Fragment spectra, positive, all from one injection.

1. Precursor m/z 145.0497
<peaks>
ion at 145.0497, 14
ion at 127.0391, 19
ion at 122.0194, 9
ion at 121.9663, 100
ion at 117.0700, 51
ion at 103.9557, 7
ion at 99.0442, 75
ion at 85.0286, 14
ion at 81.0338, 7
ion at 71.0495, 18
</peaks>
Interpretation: Assigned ions: 127.0391 C6H7O3+, 99.0442 C5H7O2+, 71.0495 C4H7O+. The ion is C6H9O4+. It comes off at 9.8 min.

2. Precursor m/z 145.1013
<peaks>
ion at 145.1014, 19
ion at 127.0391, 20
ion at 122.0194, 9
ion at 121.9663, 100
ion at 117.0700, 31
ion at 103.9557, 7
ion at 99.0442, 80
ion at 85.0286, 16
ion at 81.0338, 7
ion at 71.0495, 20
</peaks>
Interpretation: Ion formula probably C11H13+. Possibly formed in the source. Much of the strong signal is not assigned to this ion. It comes off at 9.8 min.

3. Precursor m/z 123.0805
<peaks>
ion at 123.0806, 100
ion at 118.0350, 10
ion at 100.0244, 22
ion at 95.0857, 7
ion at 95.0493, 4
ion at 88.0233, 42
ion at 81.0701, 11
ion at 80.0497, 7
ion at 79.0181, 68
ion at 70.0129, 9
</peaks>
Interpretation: Fragment formulas: 95.0857 C7H11+, 95.0493 C6H7O+, 81.0701 C6H9+, 79.0181 C5H3O+. Likely formula C8H10O ([M+H]+, ion C8H11O+). It comes off at 9.8 min.

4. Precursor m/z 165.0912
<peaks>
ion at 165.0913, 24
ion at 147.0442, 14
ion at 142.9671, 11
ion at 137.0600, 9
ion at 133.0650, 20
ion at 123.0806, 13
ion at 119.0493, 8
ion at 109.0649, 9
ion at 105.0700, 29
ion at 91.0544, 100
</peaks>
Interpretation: Main product ions: 105.0700 C8H9+, 91.0544 C7H7+. Likely formula C10H12O2 ([M+H]+, ion C10H13O2+). (p = 0.73). It comes off at 9.8 min.
Possible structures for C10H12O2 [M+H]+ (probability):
Methyl 3-phenylpropionate, COC(=O)CCc1ccccc1 0.27
not listed 0.73

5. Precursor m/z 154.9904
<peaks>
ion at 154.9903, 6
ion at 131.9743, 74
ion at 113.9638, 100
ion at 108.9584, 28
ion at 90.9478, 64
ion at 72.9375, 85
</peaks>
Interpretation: Likely inorganic or metal-containing ion. (p = 0.80). It comes off at 9.8 min.

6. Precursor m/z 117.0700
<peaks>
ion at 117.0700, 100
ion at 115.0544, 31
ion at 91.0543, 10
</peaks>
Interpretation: The ion is C9H9+. It comes off at 9.9 min.

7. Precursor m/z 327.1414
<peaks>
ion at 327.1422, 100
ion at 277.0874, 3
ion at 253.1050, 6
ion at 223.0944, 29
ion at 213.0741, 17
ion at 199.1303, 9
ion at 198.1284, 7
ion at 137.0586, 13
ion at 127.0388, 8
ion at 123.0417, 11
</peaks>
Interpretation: Likely formula C14H24O7 ([M+Na]+, ion C14H24NaO7+). This scan alone may not settle the call. (p = 0.90). It comes off at 9.9 min.
Possible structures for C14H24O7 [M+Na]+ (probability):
CCOC(=O)CC(C)OC(=O)CC(C)OC(=O)CC(C)O 0.35
not listed 0.65

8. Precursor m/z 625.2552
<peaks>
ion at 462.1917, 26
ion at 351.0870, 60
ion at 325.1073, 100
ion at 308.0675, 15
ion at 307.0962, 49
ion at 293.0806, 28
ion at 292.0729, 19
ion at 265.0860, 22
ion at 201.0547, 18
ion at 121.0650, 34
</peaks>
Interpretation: Assigned ions: 351.0870 C20H15O6+, 325.1073 C19H17O5+, 307.0962 C19H15O4+, 121.0650 C8H9O+. [M+H]+ of C36H36N2O8; best candidate, uncertain: Grossamide or its isomer, COc1cc(C2Oc3c(OC)cc(C=CC(=O)NCCc4ccc(O)cc4)cc3C2C(=O)NCCc2ccc(O)cc2)ccc1O. (p = 0.54). It comes off at 9.9 min.
Possible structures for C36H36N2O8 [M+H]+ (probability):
Grossamide or its isomer, COc1cc(C2Oc3c(OC)cc(C=CC(=O)NCCc4ccc(O)cc4)cc3C2C(=O)NCCc2ccc(O)cc2)ccc1O 0.54
COc1cc(C=C(C(=O)NCCc2ccc(O)cc2)C(=Cc2ccc(O)c(OC)c2)C(=O)NCCc2ccc(O)cc2)ccc1O 0.03
not listed 0.43

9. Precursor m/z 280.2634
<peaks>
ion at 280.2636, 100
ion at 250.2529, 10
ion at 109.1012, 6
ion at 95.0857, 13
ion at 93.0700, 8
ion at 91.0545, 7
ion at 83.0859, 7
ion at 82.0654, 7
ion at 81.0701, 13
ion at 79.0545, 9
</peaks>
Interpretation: Main product ions: 250.2529 C17H32N+, 95.0857 C7H11+, 93.0700 C7H9+, 91.0545 C7H7+, 81.0701 C6H9+, 79.0545 C6H7+. A weak lead: SPB 18:2;O2, C18H35NO2, [M+H-H2O]+. (p = 0.61). It comes off at 10.0 min.

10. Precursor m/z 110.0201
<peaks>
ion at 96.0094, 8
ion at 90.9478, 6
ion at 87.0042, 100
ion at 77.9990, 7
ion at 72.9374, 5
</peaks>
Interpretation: Probably not a sample metabolite as such: magnesium adduct ion, MgC2H4N3O+. This scan alone may not settle the call. (p = 0.90). It comes off at 10.0 min.

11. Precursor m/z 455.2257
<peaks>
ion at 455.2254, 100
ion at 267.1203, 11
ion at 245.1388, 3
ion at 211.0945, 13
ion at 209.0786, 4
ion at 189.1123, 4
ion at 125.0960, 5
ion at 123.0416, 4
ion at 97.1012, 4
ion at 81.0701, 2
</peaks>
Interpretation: Fragments: 267.1203 C12H20NaO5+, 211.0945 C9H16NaO4+, 125.0960 C8H13O+. Ion formula probably C21H36NaO9+. It comes off at 10.0 min.

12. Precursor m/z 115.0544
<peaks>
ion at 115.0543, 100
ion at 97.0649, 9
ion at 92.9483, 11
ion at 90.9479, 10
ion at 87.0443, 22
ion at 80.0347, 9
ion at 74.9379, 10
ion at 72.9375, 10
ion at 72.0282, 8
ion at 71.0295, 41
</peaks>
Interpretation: The ion is C9H7+. Possibly formed in the source. It comes off at 10.0 min.

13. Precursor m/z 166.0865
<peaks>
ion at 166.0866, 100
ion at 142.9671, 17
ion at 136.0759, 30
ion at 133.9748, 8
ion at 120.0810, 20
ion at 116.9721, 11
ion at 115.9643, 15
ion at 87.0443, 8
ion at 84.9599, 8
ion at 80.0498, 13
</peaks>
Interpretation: Main product ions: 136.0759 C8H10NO+, 120.0810 C8H10N+. The ion is C9H12NO2+. It comes off at 10.1 min.

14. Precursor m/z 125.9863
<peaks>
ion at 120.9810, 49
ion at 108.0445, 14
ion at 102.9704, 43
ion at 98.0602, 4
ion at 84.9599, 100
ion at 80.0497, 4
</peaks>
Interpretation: Probably not a sample metabolite as such: calcium adduct ion, CaC3H4NO2+. (p = 0.65). It comes off at 10.1 min.

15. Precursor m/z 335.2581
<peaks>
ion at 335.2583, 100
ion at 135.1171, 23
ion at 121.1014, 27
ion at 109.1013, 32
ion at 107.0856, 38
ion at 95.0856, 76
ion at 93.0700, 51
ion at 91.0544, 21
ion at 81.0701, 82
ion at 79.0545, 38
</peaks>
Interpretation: Main product ions: 109.1013 C8H13+, 107.0856 C8H11+, 95.0856 C7H11+, 93.0700 C7H9+, 81.0701 C6H9+, 79.0545 C6H7+. A weak lead: MG 18:3, C21H36O4, [M+H-H2O]+. (p = 0.69). It comes off at 10.2 min.

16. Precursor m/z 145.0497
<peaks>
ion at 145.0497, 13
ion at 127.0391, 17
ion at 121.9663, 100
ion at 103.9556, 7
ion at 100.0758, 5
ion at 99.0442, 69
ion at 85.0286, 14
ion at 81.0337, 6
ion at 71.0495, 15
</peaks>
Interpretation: Main product ions: 127.0391 C6H7O3+, 99.0442 C5H7O2+, 71.0495 C4H7O+. The ion is C6H9O4+. (p = 1.00). It comes off at 10.2 min.

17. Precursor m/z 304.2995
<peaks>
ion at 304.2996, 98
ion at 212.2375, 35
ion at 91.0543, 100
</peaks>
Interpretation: Fragments: 212.2375 C14H30N+, 91.0543 C7H7+. [M]+ of C21H38N: Benzododecinium, CCCCCCCCCCCC[N+](C)(C)Cc1ccccc1, or an isomer much like it. Likely class: Benzene and substituted derivatives. (p = 0.97). It comes off at 10.2 min.
Possible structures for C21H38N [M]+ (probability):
Benzododecinium, CCCCCCCCCCCC[N+](C)(C)Cc1ccccc1 0.97
not listed 0.03

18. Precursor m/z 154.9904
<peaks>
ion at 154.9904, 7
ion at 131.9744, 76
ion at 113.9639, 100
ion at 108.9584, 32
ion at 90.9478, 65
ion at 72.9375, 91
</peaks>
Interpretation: Likely inorganic or metal-containing ion. (p = 0.80). It comes off at 10.3 min.

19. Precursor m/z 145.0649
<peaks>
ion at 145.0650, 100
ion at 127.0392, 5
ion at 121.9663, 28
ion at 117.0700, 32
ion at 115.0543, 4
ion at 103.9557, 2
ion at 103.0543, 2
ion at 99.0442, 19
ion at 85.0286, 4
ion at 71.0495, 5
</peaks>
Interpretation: Peaks explained: 117.0700 C9H9+, 115.0543 C9H7+, 103.0543 C8H7+. The ion is C10H9O+. It comes off at 10.3 min.

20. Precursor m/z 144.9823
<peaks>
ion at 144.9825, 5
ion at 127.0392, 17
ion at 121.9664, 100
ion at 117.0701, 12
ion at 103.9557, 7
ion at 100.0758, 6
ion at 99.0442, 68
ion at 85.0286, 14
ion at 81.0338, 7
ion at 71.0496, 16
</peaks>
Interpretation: Likely inorganic or metal-containing ion. This scan alone may not settle the call. (p = 0.78). It comes off at 10.4 min.

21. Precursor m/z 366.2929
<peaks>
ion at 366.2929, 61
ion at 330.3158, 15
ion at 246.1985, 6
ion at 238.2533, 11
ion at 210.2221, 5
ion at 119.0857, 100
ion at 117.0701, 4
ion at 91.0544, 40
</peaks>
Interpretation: Fragments: 330.3158 C23H40N+, 238.2533 C16H32N+, 119.0857 C9H11+, 91.0544 C7H7+. Likely formula C23H40ClN ([M+H]+, ion C23H41ClN+). (p = 0.70). It comes off at 10.5 min.

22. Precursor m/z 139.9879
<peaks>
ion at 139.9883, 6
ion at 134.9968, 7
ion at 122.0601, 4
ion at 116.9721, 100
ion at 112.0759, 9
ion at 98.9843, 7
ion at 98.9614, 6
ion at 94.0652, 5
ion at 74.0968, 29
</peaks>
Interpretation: Likely inorganic or metal-containing ion. (p = 0.80). It comes off at 10.6 min.

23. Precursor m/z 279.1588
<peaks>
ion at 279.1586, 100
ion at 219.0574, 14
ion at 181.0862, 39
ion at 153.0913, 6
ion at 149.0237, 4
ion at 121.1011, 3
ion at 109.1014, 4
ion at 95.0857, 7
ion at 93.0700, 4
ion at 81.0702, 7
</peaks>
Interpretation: Assigned ions: 181.0862 C10H13O3+, 153.0913 C9H13O2+, 95.0857 C7H11+, 81.0702 C6H9+. Ion formula probably C16H23O4+. (p = 0.67). It comes off at 10.6 min.

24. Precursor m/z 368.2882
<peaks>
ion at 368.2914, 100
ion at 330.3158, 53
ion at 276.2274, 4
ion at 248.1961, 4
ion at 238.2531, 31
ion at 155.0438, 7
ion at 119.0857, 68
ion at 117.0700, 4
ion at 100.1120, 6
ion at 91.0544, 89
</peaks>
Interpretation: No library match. Formula: undetermined. Fragments with one fitting formula: 119.0857 C9H11+, 100.1120 C6H14N+, 91.0544 C7H7+. It comes off at 10.6 min.

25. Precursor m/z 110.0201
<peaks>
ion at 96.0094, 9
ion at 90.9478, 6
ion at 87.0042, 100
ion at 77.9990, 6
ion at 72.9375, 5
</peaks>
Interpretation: Probably not a sample metabolite as such: magnesium adduct ion, MgC2H4N3O+. This scan alone may not settle the call. (p = 0.90). It comes off at 10.6 min.

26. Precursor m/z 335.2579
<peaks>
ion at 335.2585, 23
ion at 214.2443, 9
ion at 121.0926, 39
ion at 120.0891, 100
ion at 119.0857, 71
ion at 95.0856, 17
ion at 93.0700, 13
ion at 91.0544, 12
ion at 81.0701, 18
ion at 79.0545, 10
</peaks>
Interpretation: Fragment formulas: 119.0857 C9H11+, 95.0856 C7H11+, 93.0700 C7H9+, 91.0544 C7H7+, 81.0701 C6H9+, 79.0545 C6H7+. The ion is C21H35O3+. It comes off at 10.7 min.

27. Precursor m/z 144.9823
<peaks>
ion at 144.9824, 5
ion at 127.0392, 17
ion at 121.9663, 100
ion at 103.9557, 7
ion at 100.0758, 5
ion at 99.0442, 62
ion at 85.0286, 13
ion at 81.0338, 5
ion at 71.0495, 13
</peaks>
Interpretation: Likely inorganic or metal-containing ion. This scan alone may not settle the call. (p = 0.78). It comes off at 10.7 min.

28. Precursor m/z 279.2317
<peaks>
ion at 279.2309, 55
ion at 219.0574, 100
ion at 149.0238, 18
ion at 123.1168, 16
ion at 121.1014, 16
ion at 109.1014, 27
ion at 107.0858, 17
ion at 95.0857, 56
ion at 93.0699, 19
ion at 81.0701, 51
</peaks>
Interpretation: Assigned ions: 109.1014 C8H13+, 95.0857 C7H11+, 93.0699 C7H9+, 81.0701 C6H9+. The ion is C18H31O2+. (p = 1.00). It comes off at 10.8 min.

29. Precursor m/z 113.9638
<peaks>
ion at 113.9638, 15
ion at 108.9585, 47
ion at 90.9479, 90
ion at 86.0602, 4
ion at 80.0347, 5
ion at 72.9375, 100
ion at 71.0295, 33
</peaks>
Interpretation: Probably not a sample metabolite as such: iron adduct ion, FeC2H4NO+. (p = 0.97). It comes off at 10.8 min.

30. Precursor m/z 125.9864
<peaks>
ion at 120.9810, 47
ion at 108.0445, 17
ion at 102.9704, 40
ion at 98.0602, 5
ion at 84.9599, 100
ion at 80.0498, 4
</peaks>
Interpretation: Probably not a sample metabolite as such: calcium adduct ion, CaC3H4NO2+. (p = 0.65). It comes off at 10.8 min.

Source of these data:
MS platform: Q Exactive
Method: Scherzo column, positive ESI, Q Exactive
Run type: pooled QC
Study: Tomato Endophyte Positive Mode
Repository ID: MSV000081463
